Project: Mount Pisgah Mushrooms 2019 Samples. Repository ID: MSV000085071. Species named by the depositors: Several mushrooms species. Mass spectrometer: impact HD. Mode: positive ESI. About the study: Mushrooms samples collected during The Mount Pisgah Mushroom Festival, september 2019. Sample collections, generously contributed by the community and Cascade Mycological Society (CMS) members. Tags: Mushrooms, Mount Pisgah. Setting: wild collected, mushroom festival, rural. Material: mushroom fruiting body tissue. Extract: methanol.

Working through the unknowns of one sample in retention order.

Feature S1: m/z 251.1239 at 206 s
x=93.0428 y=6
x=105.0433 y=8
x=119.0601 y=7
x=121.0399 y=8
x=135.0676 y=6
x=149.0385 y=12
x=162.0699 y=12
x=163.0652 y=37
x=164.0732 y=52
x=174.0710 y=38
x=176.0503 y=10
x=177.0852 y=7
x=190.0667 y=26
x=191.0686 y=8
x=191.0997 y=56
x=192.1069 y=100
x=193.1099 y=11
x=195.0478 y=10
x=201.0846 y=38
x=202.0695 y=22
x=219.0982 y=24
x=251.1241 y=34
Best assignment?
Precursor loses CH4O to 219.0982. Formula: undetermined. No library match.

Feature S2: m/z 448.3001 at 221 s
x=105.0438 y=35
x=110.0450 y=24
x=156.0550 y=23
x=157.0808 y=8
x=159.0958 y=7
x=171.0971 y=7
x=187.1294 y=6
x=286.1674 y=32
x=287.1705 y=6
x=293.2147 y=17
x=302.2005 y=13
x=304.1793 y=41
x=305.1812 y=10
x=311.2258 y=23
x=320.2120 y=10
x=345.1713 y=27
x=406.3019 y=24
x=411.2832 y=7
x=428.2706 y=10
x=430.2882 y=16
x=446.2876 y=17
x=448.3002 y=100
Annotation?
Precursor loses H2O to 430.2882. Small ions: 156.0550 C9H6N3+. Formula: undetermined. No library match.

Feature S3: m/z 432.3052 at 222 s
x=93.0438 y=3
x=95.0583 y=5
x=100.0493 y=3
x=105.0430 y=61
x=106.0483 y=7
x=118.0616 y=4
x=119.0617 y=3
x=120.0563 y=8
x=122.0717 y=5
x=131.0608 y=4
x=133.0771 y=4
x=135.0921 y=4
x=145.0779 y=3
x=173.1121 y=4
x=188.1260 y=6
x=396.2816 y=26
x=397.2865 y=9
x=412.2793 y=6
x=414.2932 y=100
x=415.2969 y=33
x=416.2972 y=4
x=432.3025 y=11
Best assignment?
Precursor loses H2O to 414.2932, 2 H2O to 396.2816. Formula: undetermined. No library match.

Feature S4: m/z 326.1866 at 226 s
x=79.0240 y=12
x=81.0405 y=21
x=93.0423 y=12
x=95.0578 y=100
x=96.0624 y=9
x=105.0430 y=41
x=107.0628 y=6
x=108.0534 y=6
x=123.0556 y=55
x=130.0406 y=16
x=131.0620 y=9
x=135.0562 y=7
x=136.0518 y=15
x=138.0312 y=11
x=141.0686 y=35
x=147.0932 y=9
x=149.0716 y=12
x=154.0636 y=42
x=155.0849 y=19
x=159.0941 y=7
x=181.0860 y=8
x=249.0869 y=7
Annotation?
Tentative composition C19H24N3O2+. Much of the strong signal is not assigned to this ion.

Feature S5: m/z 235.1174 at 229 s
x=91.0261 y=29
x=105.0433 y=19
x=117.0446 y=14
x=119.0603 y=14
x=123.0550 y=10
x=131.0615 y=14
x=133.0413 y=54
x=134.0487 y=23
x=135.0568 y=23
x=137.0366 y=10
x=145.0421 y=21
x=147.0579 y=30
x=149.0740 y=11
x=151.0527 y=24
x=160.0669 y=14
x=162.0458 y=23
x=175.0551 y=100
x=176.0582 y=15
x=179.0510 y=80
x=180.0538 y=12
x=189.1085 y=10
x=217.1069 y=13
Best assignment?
Precursor loses H2O to 217.1069. Small ions: 119.0603 C7H7N2+, 117.0446 C7H5N2+. Formula: undetermined. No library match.

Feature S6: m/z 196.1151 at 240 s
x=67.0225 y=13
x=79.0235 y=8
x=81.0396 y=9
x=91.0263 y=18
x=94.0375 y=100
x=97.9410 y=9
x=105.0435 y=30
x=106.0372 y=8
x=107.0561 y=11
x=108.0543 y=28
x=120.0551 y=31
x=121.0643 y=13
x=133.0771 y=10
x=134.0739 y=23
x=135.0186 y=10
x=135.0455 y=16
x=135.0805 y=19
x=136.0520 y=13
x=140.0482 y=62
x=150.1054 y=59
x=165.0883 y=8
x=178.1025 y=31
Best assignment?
Formula: undetermined. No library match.

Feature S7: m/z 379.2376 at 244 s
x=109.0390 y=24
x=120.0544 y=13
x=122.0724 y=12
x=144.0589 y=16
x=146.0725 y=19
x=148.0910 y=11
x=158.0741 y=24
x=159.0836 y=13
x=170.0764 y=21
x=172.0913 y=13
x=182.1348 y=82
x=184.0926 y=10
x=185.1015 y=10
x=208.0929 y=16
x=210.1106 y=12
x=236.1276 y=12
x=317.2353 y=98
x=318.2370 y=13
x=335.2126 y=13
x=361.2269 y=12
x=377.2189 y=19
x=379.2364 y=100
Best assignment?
Precursor loses H2O to 361.2269. Small ions: 109.0390 C5H5N2O+. Formula: undetermined. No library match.

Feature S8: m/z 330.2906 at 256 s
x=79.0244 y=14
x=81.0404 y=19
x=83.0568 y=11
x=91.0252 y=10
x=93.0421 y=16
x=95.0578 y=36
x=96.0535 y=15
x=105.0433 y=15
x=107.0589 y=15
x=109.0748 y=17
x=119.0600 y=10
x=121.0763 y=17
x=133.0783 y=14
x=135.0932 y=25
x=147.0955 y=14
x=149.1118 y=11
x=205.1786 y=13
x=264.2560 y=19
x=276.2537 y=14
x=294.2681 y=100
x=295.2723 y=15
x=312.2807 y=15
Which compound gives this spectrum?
Precursor loses 2 H2O to 294.2681. Small ions: 121.0763 C7H9N2+, 119.0600 C7H7N2+. Formula: undetermined. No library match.

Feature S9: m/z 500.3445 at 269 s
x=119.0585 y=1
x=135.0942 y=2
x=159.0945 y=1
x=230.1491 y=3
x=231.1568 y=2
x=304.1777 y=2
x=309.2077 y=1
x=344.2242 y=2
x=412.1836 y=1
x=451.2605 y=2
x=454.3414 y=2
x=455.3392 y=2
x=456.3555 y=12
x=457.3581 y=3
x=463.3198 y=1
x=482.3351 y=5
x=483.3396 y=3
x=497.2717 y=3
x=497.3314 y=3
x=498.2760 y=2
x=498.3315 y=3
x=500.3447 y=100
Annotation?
Precursor loses CO2 to 456.3555. Formula: undetermined. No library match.

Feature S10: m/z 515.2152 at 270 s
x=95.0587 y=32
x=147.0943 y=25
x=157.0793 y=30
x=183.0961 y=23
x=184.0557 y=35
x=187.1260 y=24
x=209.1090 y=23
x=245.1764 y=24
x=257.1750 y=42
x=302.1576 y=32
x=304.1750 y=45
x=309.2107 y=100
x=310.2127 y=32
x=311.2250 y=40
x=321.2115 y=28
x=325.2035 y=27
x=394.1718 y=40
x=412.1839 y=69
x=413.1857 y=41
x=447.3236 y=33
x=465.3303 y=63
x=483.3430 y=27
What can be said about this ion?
Formula: undetermined. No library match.

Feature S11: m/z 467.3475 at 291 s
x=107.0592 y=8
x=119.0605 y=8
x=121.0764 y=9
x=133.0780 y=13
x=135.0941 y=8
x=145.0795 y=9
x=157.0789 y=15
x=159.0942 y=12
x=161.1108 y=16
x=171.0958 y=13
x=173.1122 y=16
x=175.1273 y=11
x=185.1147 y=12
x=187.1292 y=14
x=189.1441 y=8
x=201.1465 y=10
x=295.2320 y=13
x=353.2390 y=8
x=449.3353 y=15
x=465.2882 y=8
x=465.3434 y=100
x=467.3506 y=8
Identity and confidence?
Precursor loses H2O to 449.3353. Small ions: 121.0764 C7H9N2+, 119.0605 C7H7N2+. Formula: undetermined. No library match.
